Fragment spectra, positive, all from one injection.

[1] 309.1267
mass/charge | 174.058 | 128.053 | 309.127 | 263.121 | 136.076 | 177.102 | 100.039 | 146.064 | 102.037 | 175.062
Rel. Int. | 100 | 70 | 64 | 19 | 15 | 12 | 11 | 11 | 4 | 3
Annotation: Likely benzylpenilloic acid, CC1(C)SC(CNC(=O)Cc2ccccc2)NC1C(=O)O (C15H20N2O3S, [M+H]+). Class: Carboxylic acids and derivatives. Observed at 3.0 min.
Peak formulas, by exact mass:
100.039 C4H6NO2+
128.053 C6H10NS+
136.076 C8H10NO+ (piece *NC(=O)Cc1ccccc1)
146.064 C6H12NOS+
174.058 C7H12NO2S+ (piece *CC1NC(C(=O)O)C(C)(C)S1)
177.102 C10H13N2O+
263.121 C14H19N2OS+
309.127 C15H21N2O3S+ (precursor)
Chance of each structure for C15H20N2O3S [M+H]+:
78% benzylpenilloic acid, CC1(C)SC(CNC(=O)Cc2ccccc2)NC1C(=O)O
22% other

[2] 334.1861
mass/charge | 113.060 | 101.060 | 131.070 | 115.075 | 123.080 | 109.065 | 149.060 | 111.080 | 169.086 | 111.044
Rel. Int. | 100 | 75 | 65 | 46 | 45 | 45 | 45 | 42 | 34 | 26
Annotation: Likely formula C15H24O7 ([M+NH4]+, ion C15H28NO7+). Observed at 4.5 min.
Peak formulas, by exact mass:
101.060 C5H9O2+
109.065 C7H9O+
111.044 C6H7O2+
111.080 C7H11O+
113.060 C6H9O2+
115.075 C6H11O2+
123.080 C8H11O+
131.070 C6H11O3+
149.060 C9H9O2+
169.086 C9H13O3+

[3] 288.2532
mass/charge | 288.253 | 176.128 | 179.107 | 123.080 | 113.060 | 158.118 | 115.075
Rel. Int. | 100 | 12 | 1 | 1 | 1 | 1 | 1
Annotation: Likely formula C16H33NO3 ([M+H]+, ion C16H34NO3+). Observed at 4.8 min.
Peak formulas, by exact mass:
113.060 C6H9O2+
115.075 C6H11O2+
123.080 C8H11O+
158.118 C8H16NO2+
176.128 C8H18NO3+
288.253 C16H34NO3+ (precursor)

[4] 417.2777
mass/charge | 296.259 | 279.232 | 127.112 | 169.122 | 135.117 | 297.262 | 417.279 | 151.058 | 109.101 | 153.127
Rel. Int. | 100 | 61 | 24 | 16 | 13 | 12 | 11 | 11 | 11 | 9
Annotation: Best ion formula, uncertain: C21H41N2O4S+. Observed at 5.1 min.
Peak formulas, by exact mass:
109.101 C8H13+
127.112 C8H15O+
135.117 C10H15+
151.058 C9H11S+
153.127 C10H17O+
169.122 C10H17O2+
279.232 C18H31O2+
296.259 C18H34NO2+
417.279 C21H41N2O4S+ (precursor)

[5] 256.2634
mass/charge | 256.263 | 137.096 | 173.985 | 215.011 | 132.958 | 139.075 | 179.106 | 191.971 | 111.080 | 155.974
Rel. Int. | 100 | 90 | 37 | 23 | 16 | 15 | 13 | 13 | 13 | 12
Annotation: Best ion formula, uncertain: C16H34NO+. This spectrum alone may not be enough to confirm it. Observed at 8.2 min.

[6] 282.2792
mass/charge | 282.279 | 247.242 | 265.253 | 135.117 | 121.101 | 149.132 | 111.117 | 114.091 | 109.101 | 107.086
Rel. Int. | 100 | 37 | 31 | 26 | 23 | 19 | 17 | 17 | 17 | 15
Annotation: Tentatively the lipid FA 18:1 amide (C18H35NO, [M+H]+). Observed at 8.2 min.
Peak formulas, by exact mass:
107.086 C8H11+
109.101 C8H13+
111.117 C8H15+
114.091 C6H12NO+
121.101 C9H13+
135.117 C10H15+
149.132 C11H17+
247.242 C18H31+
265.253 C18H33O+
282.279 C18H36NO+ (precursor)

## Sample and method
Species: Mus musculus
Acquired on: Q Exactive
Extract: methanol-water (1:1), C18 fractions
Method: Q Exactive, C18 reverse phase, ESI positive, data-dependent MS/MS
Material: primary neuronal culture
Dataset: Mice neuronal culture C18-collected fractions
